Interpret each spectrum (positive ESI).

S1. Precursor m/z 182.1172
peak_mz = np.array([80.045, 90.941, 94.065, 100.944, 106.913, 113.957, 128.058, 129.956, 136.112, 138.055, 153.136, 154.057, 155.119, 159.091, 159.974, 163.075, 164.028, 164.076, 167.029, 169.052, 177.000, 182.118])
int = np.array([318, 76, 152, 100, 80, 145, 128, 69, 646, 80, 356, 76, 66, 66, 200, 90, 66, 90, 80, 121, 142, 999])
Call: Likely formula C10H15NO2 ([M+H]+, ion C10H16NO2+). Elutes at 201 s.

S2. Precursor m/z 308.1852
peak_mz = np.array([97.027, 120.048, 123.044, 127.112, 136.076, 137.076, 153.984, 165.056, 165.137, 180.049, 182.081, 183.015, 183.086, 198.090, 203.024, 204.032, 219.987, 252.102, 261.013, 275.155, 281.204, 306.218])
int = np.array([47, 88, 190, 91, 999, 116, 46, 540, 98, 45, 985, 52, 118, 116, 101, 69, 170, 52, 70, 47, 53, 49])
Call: [M+H]+ of C17H25NO4, probably Tyr-C8:0, CCCCCCCC(=O)NC(Cc1ccc(O)cc1)C(=O)O. Class: Carboxylic acids and derivatives. Elutes at 196 s.
Chance of each structure for C17H25NO4 [M+H]+: Tyr-C8:0, CCCCCCCC(=O)NC(Cc1ccc(O)cc1)C(=O)O 70%; something else 30%
Peak formulas, by exact mass: m/z 97.027 C5H5O2+; m/z 123.044 C7H7O2+; m/z 127.112 C8H15O+ from *C(=O)CCCCCCC; m/z 136.076 C8H10NO+ tyrosine immonium; m/z 165.056 C9H9O3+ from *C(Cc1ccc(O)cc1)C(=O)O; m/z 182.081 C9H12NO3+ from *NC(Cc1ccc(O)cc1)C(=O)O

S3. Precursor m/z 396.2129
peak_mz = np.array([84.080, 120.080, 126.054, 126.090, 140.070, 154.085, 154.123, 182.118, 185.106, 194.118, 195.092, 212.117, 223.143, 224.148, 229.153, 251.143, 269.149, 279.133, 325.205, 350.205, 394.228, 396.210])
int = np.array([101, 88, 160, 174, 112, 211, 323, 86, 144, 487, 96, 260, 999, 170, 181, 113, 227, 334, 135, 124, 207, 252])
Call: Likely formula C19H29N3O6 ([M+H]+, ion C19H30N3O6+). This scan alone may not settle the call. Elutes at 182 s.
Peak formulas, by exact mass: m/z 84.080 C5H10N+; m/z 120.080 C8H10N+; m/z 126.054 C6H8NO2+; m/z 126.090 C7H12NO+; m/z 140.070 C7H10NO2+; m/z 154.085 C8H12NO2+; m/z 154.123 C9H16NO+; m/z 182.118 C10H16NO2+; m/z 185.106 C12H13N2+; m/z 194.118 C11H16NO2+; m/z 195.092 C13H11N2+; m/z 212.117 C13H14N3+; m/z 223.143 C12H19N2O2+; m/z 229.153 C11H21N2O3+; m/z 251.143 C18H19O+; m/z 269.149 C13H21N2O4+; m/z 279.133 C14H19N2O4+; m/z 350.205 C18H28N3O4+ (CH2O2 lost); m/z 396.210 C19H30N3O6+ (precursor)

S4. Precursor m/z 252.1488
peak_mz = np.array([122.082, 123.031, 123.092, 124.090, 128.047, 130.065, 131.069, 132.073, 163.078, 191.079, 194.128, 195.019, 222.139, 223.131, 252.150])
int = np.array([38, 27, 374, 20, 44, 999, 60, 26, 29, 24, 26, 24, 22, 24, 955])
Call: Likely formula C16H17N3 ([M+H]+, ion C16H18N3+). Class: Indoles and derivatives. This scan alone may not settle the call. Elutes at 204 s.
Peak formulas, by exact mass: m/z 123.092 C7H11N2+; m/z 128.047 C9H6N+; m/z 130.065 C9H8N+; m/z 252.150 C16H18N3+ (precursor)

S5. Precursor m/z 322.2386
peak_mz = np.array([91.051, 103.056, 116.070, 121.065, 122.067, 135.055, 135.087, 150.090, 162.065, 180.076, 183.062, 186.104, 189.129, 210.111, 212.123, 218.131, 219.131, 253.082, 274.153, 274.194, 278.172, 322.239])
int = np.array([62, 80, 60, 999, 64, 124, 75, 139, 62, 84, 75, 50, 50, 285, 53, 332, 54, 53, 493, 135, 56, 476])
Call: Likely formula C19H31NO3 ([M+H]+, ion C19H32NO3+). Elutes at 195 s.
Peak formulas, by exact mass: m/z 116.070 C5H10NO2+; m/z 121.065 C8H9O+; m/z 150.090 C9H12NO+; m/z 210.111 C11H16NO3+; m/z 278.172 C16H24NO3+ (C3H8 lost); m/z 322.239 C19H32NO3+ (precursor)

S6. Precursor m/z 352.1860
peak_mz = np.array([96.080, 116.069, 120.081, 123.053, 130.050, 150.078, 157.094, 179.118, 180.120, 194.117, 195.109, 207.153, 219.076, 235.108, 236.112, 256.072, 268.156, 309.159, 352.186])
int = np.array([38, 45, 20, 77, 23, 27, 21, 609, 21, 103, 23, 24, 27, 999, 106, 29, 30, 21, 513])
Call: Formula candidates: C17H26N3O5+ 0.14. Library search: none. Elutes at 194 s.

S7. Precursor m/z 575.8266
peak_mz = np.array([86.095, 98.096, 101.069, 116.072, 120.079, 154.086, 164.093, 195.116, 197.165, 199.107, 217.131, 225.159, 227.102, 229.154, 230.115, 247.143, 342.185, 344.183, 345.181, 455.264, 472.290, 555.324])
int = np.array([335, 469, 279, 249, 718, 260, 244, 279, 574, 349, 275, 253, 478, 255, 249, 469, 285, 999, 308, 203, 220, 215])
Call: Small ions: 101.069 C4H9N2O+, 98.096 C6H12N+, 86.095 C5H12N+. Formula: undetermined. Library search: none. Elutes at 184 s.

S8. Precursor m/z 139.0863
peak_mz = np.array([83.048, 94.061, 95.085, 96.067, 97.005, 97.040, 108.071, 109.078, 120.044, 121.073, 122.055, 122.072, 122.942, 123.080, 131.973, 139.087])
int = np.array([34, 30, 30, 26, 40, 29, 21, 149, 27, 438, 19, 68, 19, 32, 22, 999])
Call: Composition C7H11N2O+; not identified further. This scan alone may not settle the call. Elutes at 198 s.

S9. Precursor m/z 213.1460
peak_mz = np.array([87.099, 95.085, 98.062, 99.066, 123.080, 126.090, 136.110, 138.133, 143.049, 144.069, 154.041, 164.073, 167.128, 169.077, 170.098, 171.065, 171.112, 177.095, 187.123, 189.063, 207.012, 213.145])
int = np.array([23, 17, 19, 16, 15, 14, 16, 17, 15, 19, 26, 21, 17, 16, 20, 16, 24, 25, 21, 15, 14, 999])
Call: Best ion formula, uncertain: C10H22NaO3+. Another ion of the same compound would help confirm this. Elutes at 184 s.

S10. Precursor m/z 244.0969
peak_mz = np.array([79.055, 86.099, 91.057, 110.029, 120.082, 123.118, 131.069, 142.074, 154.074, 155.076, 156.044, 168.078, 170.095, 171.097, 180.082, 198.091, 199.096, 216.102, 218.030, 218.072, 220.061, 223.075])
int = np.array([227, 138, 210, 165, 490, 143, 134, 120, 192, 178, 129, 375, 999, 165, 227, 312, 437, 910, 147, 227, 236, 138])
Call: Composition C14H14NO3+; not identified further. Elutes at 188 s.

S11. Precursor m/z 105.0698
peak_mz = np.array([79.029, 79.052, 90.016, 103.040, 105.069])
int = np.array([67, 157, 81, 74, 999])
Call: Composition C8H9+; not identified further. This scan alone may not settle the call. Elutes at 194 s.

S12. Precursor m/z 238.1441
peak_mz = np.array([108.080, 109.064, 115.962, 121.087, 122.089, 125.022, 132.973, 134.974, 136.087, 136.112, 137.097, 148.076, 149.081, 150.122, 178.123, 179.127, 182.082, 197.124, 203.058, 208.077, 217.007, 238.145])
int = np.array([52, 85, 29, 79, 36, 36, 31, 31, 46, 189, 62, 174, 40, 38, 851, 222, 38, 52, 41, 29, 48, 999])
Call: Likely formula C13H19NO3 ([M+H]+, ion C13H20NO3+). Elutes at 208 s.
Peak formulas, by exact mass: m/z 108.080 C7H10N+; m/z 109.064 C7H9O+; m/z 121.087 C5H13O3+; m/z 125.022 C6H5O3+; m/z 136.112 C9H14N+; m/z 137.097 C9H13O+; m/z 148.076 C9H10NO+ (C4H10O2 lost); m/z 178.123 C11H16NO+ (C2H4O2 lost); m/z 182.082 C9H12NO3+ (C4H8 lost); m/z 238.145 C13H20NO3+ (precursor)

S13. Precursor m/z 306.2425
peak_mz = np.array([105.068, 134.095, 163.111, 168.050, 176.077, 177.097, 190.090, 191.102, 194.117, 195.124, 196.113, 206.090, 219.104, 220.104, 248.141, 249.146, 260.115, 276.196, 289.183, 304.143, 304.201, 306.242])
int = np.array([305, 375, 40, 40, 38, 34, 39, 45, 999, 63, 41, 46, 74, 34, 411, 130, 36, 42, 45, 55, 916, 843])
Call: Composition C19H32NO2+; not identified further. This scan alone may not settle the call. Elutes at 215 s.
Peak formulas, by exact mass: m/z 105.068 C8H9+; m/z 134.095 C9H12N+; m/z 194.117 C11H16NO2+; m/z 276.196 C17H26NO2+ (C2H6 lost); m/z 306.242 C19H32NO2+ (precursor)

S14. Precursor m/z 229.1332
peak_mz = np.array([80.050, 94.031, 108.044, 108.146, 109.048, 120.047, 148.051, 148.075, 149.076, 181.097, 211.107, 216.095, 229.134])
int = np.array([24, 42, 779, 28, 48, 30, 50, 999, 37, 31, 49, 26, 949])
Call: Likely formula C14H16N2O ([M+H]+, ion C14H17N2O+). This scan alone may not settle the call. Elutes at 183 s.
Peak formulas, by exact mass: m/z 108.044 C6H6NO+; m/z 148.075 C9H10NO+ (C5H7N lost); m/z 229.134 C14H17N2O+ (precursor)

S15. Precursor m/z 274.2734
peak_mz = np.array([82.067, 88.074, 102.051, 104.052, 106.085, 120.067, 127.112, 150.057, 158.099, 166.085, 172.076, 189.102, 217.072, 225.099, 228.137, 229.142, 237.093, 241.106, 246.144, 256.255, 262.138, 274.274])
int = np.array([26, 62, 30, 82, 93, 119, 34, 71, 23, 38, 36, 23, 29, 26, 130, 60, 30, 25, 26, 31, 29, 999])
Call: Best ion formula, uncertain: C16H36NO2+. Elutes at 210 s.

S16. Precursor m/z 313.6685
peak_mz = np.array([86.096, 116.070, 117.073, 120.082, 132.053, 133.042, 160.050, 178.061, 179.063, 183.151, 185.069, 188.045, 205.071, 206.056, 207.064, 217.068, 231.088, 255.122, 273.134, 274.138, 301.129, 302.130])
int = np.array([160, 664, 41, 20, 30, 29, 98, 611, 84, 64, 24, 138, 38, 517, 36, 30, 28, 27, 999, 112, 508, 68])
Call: Small ions: 86.096 C5H12N+. Formula: undetermined. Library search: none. Elutes at 189 s.

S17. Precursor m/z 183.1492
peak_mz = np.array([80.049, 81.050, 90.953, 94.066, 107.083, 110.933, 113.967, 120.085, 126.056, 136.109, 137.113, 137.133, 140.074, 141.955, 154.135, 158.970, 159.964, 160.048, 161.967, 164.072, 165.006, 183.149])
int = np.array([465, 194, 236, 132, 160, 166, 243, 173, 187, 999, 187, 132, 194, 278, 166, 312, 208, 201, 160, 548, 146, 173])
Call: Best ion formula, uncertain: C10H19N2O+. Possibly formed in the source. Elutes at 200 s.

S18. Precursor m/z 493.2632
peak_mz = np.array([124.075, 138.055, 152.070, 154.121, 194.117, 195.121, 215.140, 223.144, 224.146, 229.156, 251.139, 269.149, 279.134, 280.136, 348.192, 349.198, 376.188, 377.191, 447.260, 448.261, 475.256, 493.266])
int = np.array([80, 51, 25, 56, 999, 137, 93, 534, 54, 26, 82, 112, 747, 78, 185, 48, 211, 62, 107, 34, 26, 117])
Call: Likely formula C24H36N4O7 ([M+H]+, ion C24H37N4O7+). Elutes at 183 s.
Peak formulas, by exact mass: m/z 124.075 C7H10NO+; m/z 138.055 C7H8NO2+; m/z 154.121 C9H16NO+; m/z 194.117 C11H16NO2+; m/z 215.140 C10H19N2O3+; m/z 223.144 C12H19N2O2+; m/z 269.149 C13H21N2O4+; m/z 279.134 C14H19N2O4+; m/z 447.260 C23H35N4O5+ (CH2O2 lost); m/z 493.266 C24H37N4O7+ (precursor)

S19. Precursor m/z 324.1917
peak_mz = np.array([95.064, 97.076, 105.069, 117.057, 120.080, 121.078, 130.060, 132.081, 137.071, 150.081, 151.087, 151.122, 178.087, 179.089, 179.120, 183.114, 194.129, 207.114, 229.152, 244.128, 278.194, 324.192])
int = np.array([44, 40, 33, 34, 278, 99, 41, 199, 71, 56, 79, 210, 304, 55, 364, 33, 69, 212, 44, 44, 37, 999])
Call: Likely formula C16H25N3O4 ([M+H]+, ion C16H26N3O4+). Class: Carboxylic acids and derivatives. This scan alone may not settle the call. Elutes at 181 s.
Peak formulas, by exact mass: m/z 97.076 C5H9N2+; m/z 105.069 C8H9+; m/z 120.080 C8H10N+; m/z 130.060 C4H8N3O2+; m/z 132.081 C9H10N+; m/z 137.071 C7H9N2O+; m/z 151.087 C8H11N2O+; m/z 151.122 C9H15N2+; m/z 178.087 C10H12NO2+; m/z 183.114 C9H15N2O2+; m/z 194.129 C10H16N3O+; m/z 207.114 C11H15N2O2+; m/z 229.152 C11H21N2O3+ (C5H5NO lost); m/z 244.128 C10H18N3O4+ (C6H8 lost); m/z 324.192 C16H26N3O4+ (precursor)

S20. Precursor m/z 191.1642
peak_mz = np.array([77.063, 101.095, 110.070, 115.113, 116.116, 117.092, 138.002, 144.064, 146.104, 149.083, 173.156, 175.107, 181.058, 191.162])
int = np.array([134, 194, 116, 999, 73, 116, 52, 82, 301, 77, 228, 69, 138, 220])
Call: Likely formula C10H22O3 ([M+H]+, ion C10H23O3+). This scan alone may not settle the call. Elutes at 186 s.
Chance of each structure for C10H22O3 [M+H]+: 1-(1-butoxypropan-2-yloxy)propan-2-ol, CCCCOCC(C)OCC(C)O 20%; something else 80%
Peak formulas, by exact mass: m/z 101.095 C6H13O+ (C4H10O2 lost); m/z 115.113 C7H15O+ (C3H8O2 lost); m/z 191.162 C10H23O3+ (precursor)

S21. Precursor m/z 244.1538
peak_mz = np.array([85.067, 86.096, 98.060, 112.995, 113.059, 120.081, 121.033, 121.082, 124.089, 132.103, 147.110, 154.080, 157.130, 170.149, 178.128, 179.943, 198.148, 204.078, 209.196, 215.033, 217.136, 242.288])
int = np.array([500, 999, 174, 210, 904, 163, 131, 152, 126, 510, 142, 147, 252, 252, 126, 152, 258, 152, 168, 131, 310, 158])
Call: Composition C12H22NO4+; not identified further. Elutes at 206 s.

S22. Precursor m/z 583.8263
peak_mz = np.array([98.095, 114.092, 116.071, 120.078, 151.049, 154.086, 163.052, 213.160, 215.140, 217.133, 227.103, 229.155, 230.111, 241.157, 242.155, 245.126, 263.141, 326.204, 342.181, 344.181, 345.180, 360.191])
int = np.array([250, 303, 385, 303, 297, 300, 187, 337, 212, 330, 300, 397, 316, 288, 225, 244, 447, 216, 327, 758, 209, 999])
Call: Small ions: 116.071 C5H10NO2+, 114.092 C6H12NO+, 98.095 C6H12N+. Formula: undetermined. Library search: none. Elutes at 183 s.

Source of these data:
Study organism: Escherichia coli
Acquired on: maXis 4G
Medium: tryptic soy broth
Extract: solid-phase extraction, methanol eluate
Material: culture supernatant
Study: AMG Bloom Attack
